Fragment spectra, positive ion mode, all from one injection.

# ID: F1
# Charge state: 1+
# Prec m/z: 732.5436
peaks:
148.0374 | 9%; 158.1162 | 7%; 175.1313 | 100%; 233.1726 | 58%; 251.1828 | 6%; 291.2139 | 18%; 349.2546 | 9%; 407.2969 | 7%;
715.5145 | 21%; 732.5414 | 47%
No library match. No formula scored well. Losses from the precursor: NH3 to 715.5145. Small ions: 158.1162 C8H16NO2+. It comes off at 8.8 min.

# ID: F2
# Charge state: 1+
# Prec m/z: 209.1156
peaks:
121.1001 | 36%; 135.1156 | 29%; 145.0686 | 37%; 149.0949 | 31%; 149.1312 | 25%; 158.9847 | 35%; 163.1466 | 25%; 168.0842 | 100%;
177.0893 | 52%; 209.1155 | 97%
Ion formula probably C12H17O3+. It comes off at 9.2 min.

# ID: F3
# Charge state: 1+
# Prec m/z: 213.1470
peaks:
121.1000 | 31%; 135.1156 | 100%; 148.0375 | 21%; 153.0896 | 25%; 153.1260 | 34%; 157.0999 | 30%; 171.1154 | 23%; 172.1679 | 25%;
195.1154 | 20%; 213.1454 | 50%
C12H21O3+; most likely C12H20O3 as [M+H]+. No structure assigned. It comes off at 9.3 min.

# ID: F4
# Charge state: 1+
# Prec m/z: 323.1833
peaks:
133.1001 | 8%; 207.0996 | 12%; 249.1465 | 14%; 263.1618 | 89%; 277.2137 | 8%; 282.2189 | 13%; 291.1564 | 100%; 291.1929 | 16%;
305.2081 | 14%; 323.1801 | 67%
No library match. Tentative formulas, best first: C18H27O5+ 0.85. Under C18H27O5+: peaks explained: 291.1564 C17H23O4+, 263.1618 C16H23O3+, 249.1465 C15H21O3+, 207.0996 C12H15O3+, 133.1001 C10H13+. Losses from the precursor: CH4O to 291.1564, C2H4O2 to 263.1618. It comes off at 9.3 min.

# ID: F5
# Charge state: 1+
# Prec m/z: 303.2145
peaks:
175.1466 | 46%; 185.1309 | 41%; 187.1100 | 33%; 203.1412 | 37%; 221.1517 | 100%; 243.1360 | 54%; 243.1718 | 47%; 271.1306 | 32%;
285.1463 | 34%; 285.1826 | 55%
Ion formula probably C16H31O5+. Estimated probability 0.74. It comes off at 9.0 min.
Peaks: 221.1517 C14H21O2+ (loss of C2H10O3); 203.1412 C14H19O+ (loss of C2H12O4); 187.1100 C13H15O+ (loss of C3H16O4); 185.1309 C14H17+ (loss of C2H14O5); 175.1466 C13H19+ (loss of C3H12O5)
Candidates for C16H30O5 [M+H]+, with the chance of each: Plakortether F, CCC(CC1(C)CC(CC)C(OC)O1)C(O)CC(=O)OC 0.11; dimethyl 3-hydroxytetradecanedioate, COC(=O)CCCCCCCCCCC(O)CC(=O)OC 0.10; none of these 0.79

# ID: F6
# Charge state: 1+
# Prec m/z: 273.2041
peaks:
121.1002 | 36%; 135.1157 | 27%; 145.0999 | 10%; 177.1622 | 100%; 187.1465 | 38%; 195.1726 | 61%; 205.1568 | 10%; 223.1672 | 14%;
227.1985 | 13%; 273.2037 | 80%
[M+H]+ of C15H28O4; a weak lead is 14-methoxy-14-oxotetradecanoic acid, COC(=O)CCCCCCCCCCCCC(=O)O or something close to it. Likely class: Fatty Acyls. Estimated probability 0.52. It comes off at 9.3 min.
Peaks: 273.2037 precursor; 227.1985 C14H27O2+ (loss of CH2O2); 223.1672 C14H23O2+ (loss of CH6O2); 205.1568 C14H21O+ (loss of CH8O3); 195.1726 C13H23O+ (loss of C2H6O3); 187.1465 C14H19+ (loss of CH10O4); 177.1622 C13H21+ (loss of C2H8O4); 145.0999 C11H13+ (loss of C4H16O4); 135.1157 C10H15+ (loss of C5H14O4); 121.1002 C9H13+ (loss of C6H16O4)
Candidates for C15H28O4 [M+H]+, with the chance of each: 14-methoxy-14-oxotetradecanoic acid, COC(=O)CCCCCCCCCCCCC(=O)O 0.14; Pentadecanedioic acid, O=C(O)CCCCCCCCCCCCCC(=O)O 0.05; none of these 0.81

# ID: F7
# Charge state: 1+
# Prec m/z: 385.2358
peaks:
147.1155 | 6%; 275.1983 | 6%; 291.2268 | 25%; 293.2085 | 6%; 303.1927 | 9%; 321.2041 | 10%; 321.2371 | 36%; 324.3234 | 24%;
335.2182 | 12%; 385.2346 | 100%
Ion formula probably C19H38NaO4S+. This scan alone may not settle the call. Estimated probability 0.71. It comes off at 9.5 min.
Peaks: 385.2346 precursor; 321.2371 C18H34NaO3+ (loss of CH4OS); 291.2268 C17H32NaO2+ (loss of C2H6O2S); 147.1155 C11H15+

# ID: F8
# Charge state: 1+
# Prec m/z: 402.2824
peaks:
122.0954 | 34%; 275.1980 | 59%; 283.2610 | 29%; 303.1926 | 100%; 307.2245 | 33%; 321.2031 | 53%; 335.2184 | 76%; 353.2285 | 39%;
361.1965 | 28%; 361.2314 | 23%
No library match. Tentative formulas, best first: C21H40NO6+ 0.74. Under C21H40NO6+: assigned ions: 353.2285 C20H33O5+, 335.2184 C20H31O4+, 321.2031 C19H29O4+, 307.2245 C19H31O3+, 303.1926 C19H27O3+, 283.2610 C18H35O2+, 275.1980 C18H27O2+, 122.0954 C8H12N+. It comes off at 9.3 min.

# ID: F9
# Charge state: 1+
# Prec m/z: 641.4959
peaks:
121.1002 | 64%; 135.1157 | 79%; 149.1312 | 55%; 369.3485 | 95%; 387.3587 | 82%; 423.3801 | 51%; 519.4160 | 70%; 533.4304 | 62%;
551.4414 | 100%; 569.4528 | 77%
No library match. Tentative formulas, best first: C38H65N4O4+ 0.72. Top candidate: [M+H]+ of C38H64N4O4. Under C38H65N4O4+: fragments: 519.4160 C36H55O2+, 423.3801 C27H51O3+, 387.3587 C27H47O+, 369.3485 C27H45+, 149.1312 C11H17+, 135.1157 C10H15+, 121.1002 C9H13+. It comes off at 8.9 min.

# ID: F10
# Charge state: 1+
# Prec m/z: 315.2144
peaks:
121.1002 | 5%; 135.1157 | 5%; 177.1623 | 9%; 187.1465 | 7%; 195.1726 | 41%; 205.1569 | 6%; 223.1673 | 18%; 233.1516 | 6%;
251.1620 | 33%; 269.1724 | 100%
C17H31O5+; most likely C17H30O5 as [M+H]+. No structure assigned. Estimated probability 0.84. It comes off at 9.4 min.
Peaks: 269.1724 C15H25O4+ (loss of C2H6O); 251.1620 C15H23O3+ (loss of C2H8O2); 233.1516 C15H21O2+ (loss of C2H10O3); 223.1673 C14H23O2+ (loss of C3H8O3); 205.1569 C14H21O+ (loss of C3H10O4); 195.1726 C13H23O+ (loss of C4H8O4); 187.1465 C14H19+ (loss of C3H12O5); 177.1623 C13H21+ (loss of C4H10O5); 135.1157 C10H15+ (loss of C7H16O5); 121.1002 C9H13+ (loss of C8H18O5)

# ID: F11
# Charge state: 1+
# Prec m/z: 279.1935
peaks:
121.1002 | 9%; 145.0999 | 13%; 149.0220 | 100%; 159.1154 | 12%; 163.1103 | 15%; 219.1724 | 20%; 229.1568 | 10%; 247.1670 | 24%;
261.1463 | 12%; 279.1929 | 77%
The ion is C17H27O3+. It comes off at 9.2 min.

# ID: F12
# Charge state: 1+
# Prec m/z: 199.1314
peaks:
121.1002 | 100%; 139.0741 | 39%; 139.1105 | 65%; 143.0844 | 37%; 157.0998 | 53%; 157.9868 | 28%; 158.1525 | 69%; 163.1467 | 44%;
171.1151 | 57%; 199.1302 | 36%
C11H19O3+; most likely C11H18O3 as [M+H]+. No structure assigned. It comes off at 8.8 min.

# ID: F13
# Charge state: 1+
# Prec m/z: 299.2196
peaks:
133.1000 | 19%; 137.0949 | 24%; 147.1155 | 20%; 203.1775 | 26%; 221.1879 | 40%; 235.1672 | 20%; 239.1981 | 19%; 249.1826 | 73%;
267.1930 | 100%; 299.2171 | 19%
A weak lead: FA 16:2;O2 methyl ester, C17H30O4, [M+H]+. Estimated probability 0.54. It comes off at 9.3 min.
Peaks: 299.2171 precursor; 267.1930 C16H27O3+ (loss of CH4O); 249.1826 C16H25O2+ (loss of CH6O2); 239.1981 C15H27O2+ (loss of C2H4O2); 235.1672 C15H23O2+ (loss of C2H8O2); 221.1879 C15H25O+ (loss of C2H6O3); 203.1775 C15H23+ (loss of C2H8O4); 147.1155 C11H15+ (loss of C6H16O4); 137.0949 C9H13O+ (loss of C8H18O3); 133.1000 C10H13+ (loss of C7H18O4)

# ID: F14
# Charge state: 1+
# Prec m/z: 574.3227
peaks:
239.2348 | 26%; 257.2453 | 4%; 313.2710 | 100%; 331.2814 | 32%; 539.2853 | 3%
A weak lead: SQMG 16:0, C25H48O11S, [M+NH4]+. Estimated probability 0.52. It comes off at 9.4 min.
Peaks: 331.2814 C19H39O4+; 313.2710 C19H37O3+; 257.2453 C16H33O2+; 239.2348 C16H31O+

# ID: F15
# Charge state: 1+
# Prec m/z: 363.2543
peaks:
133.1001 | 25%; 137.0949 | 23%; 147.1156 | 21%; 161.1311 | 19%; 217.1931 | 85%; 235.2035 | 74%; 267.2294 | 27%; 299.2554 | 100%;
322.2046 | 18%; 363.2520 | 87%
Ion formula probably C19H39O4S+. Another ion of the same compound would help confirm this. Estimated probability 0.57. It comes off at 9.5 min.
Peaks: 363.2520 precursor; 299.2554 C18H35O3+ (loss of CH4OS); 267.2294 C17H31O2+ (loss of C2H8O2S); 235.2035 C16H27O+ (loss of C3H12O3S); 217.1931 C16H25+ (loss of C3H14O4S); 161.1311 C12H17+; 147.1156 C11H15+; 137.0949 C9H13O+; 133.1001 C10H13+

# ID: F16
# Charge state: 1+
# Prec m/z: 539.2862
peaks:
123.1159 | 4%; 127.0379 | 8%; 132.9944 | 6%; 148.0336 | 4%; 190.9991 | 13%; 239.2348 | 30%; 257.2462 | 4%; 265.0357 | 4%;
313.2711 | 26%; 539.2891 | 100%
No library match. Tentative formulas, best first: C26H43N4O6S+ 0.12. Small ions: 127.0379 C6H7O3+, 123.1159 C9H15+. It comes off at 9.5 min.

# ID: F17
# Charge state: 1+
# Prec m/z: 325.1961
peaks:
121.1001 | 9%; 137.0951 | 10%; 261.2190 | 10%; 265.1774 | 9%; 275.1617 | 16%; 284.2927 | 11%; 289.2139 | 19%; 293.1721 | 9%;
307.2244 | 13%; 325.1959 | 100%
Ion formula probably C16H30NaO5+. Another ion of the same compound would help confirm this. Estimated probability 0.73. It comes off at 9.0 min.
Peaks: 325.1959 precursor; 265.1774 C16H25O3+ (loss of H5NaO2); 137.0951 C9H13O+ (loss of C7H17NaO4); 121.1001 C9H13+

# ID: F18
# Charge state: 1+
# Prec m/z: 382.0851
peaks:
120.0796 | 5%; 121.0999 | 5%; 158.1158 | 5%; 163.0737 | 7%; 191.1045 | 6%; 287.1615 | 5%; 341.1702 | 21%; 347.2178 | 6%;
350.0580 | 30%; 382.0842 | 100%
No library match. No formula scored well. Losses from the precursor: CH4O to 350.0580. Small ions: 158.1158 C8H16NO2+, 121.0999 C9H13+, 120.0796 C8H10N+. It comes off at 9.0 min.

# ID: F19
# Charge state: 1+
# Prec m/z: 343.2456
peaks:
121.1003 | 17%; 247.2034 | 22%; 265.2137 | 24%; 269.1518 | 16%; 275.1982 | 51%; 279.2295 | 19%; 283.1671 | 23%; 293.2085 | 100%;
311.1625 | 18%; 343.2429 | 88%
C19H35O5+; most likely C19H34O5 as [M+H]+. No structure assigned. Estimated probability 0.88. It comes off at 9.1 min.
Peaks: 343.2429 precursor; 293.2085 C18H29O3+ (loss of CH6O2); 279.2295 C18H31O2+ (loss of CH2O2 + H2O); 275.1982 C18H27O2+ (loss of CH8O3); 265.2137 C17H29O2+ (loss of C2H6O3); 247.2034 C17H27O+ (loss of C2H8O4); 121.1003 C9H13+

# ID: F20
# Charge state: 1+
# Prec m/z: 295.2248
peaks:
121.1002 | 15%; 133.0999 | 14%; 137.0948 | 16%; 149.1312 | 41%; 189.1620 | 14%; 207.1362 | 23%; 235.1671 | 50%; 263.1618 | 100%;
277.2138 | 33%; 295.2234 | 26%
The ion is C18H31O3+. Estimated probability 1.00. It comes off at 9.2 min.
Peaks: 295.2234 precursor; 277.2138 C18H29O2+ (loss of H2O); 235.1671 C15H23O2+ (loss of C3H8O); 207.1362 C13H19O2+ (loss of C5H12O); 189.1620 C14H21+ (loss of C4H10O3); 149.1312 C11H17+ (loss of C7H14O3); 137.0948 C9H13O+ (loss of C9H18O2); 133.0999 C10H13+ (loss of C8H18O3); 121.1002 C9H13+ (loss of C9H18O3)

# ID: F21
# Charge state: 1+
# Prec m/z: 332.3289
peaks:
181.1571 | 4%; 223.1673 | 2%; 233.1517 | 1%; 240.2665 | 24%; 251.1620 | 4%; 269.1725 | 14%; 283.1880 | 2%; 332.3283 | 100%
[M]+ of C23H42N; probably Benzyl-dimethyl-tetradecylammonium, CCCCCCCCCCCCCC[N+](C)(C)Cc1ccccc1 or a near isomer. Likely class: Benzene and substituted derivatives. Estimated probability 0.83. It comes off at 9.2 min.
Peaks: 332.3283 precursor; 240.2665 C16H34N+ (loss of C7H8)
Candidates for C23H42N [M]+, with the chance of each: Benzyl-dimethyl-tetradecylammonium, CCCCCCCCCCCCCC[N+](C)(C)Cc1ccccc1 0.83; none of these 0.17

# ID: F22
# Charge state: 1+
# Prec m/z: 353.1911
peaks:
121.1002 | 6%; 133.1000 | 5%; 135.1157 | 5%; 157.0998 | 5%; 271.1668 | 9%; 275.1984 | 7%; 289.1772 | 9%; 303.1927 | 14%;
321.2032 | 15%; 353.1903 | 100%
Ion formula probably C17H30NaO6+. Another ion of the same compound would help confirm this. Estimated probability 0.71. It comes off at 9.2 min.
Peaks: 353.1903 precursor; 157.0998 C12H13+ (loss of C5H17NaO6); 135.1157 C10H15+; 133.1000 C10H13+; 121.1002 C9H13+

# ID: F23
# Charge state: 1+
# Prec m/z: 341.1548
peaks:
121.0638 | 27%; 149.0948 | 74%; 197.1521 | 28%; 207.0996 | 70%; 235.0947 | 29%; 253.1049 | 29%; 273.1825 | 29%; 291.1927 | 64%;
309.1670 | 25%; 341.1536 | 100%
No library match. No formula scored well. Small ions: 149.0948 C10H13O+, 121.0638 C8H9O+. It comes off at 8.8 min.

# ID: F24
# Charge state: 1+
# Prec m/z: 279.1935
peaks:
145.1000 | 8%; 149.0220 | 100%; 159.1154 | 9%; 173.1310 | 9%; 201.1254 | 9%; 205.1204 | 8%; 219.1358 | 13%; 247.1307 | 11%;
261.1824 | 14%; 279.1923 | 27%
The ion is C17H27O3+. It comes off at 8.8 min.

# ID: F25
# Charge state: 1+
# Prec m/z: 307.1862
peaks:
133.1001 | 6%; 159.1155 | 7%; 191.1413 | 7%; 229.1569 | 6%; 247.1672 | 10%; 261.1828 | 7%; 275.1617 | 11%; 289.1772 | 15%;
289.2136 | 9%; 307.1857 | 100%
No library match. No formula scored well. It comes off at 8.9 min.

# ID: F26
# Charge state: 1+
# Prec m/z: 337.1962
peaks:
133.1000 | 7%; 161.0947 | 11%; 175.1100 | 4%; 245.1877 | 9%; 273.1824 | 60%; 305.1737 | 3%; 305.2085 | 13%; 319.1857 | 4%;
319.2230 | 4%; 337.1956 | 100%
Ion formula probably C17H30NaO5+. Another ion of the same compound would help confirm this. It comes off at 9.4 min.

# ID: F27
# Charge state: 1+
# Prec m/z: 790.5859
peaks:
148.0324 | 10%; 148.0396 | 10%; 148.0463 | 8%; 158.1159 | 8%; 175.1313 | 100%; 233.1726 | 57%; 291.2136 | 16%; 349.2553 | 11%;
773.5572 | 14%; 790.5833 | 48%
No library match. No formula scored well. Losses from the precursor: NH3 to 773.5572. Small ions: 158.1159 C8H16NO2+. It comes off at 9.1 min.

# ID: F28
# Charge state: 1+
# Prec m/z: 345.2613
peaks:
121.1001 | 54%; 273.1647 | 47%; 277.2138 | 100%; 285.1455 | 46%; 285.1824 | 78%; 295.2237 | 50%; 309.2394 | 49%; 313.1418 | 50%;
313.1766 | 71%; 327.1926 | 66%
C19H37O5+; most likely C19H36O5 as [M+H]+. No structure assigned. It comes off at 9.2 min.

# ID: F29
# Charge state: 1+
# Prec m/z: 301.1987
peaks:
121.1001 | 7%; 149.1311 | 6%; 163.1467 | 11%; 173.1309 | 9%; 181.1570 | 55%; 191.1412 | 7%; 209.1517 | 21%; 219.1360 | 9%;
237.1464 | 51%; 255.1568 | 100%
C16H29O5+; most likely C16H28O5 as [M+H]+. No structure assigned. Estimated probability 0.84. It comes off at 9.1 min.
Peaks: 255.1568 C14H23O4+ (loss of C2H6O); 237.1464 C14H21O3+ (loss of C2H8O2); 219.1360 C14H19O2+ (loss of C2H10O3); 209.1517 C13H21O2+ (loss of C3H8O3); 191.1412 C13H19O+ (loss of C3H10O4); 181.1570 C12H21O+ (loss of C4H8O4); 173.1309 C13H17+ (loss of C3H12O5); 163.1467 C12H19+ (loss of C4H10O5); 149.1311 C11H17+ (loss of C5H12O5); 121.1001 C9H13+ (loss of C7H16O5)

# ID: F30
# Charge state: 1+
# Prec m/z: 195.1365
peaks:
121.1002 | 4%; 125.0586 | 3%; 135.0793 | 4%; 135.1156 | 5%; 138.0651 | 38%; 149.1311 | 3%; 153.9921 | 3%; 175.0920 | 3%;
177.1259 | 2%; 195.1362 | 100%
C12H19O2+; most likely C12H18O2 as [M+H]+. No structure assigned. It comes off at 8.8 min.

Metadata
Mass spectrometer: Orbitrap Fusion
Preparation in this study: Positive mode LC-MS/MS on an Orbitrap Fusion; MS2 acquisition.
Method: positive mode, MS2, Orbitrap Fusion
Study: DOM Interlab-LCMS 2021 - lab20
Tags: Marine DOM, algal extracts, interlab study
